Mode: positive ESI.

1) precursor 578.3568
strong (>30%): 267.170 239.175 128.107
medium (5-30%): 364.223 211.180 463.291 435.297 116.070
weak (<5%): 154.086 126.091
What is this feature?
Small ions: 128.107 C7H14NO+, 116.070 C5H10NO2+. No confident formula. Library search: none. It comes off at 7.9 min.

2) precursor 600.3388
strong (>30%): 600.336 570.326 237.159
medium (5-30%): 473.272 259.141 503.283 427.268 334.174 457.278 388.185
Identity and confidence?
Neutral losses: CH2O to 570.326. Tentative composition C30H50NO11+. Another ion of the same compound would help confirm this. Estimated probability 0.59. It comes off at 7.9 min.

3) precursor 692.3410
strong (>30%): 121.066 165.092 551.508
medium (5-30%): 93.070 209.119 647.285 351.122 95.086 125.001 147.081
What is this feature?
Small ions: 95.086 C7H11+, 93.070 C7H9+. No confident formula. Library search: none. It comes off at 8.0 min.

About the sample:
Sample origin: Streptomyces coelicolor
Mass spectrometer: Orbitrap ID-X
Study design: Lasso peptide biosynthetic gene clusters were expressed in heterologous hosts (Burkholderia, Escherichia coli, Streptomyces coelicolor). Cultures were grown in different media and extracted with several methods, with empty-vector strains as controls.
Run details: extract: butanol; method: Orbitrap ID-X LC-MS/MS
Data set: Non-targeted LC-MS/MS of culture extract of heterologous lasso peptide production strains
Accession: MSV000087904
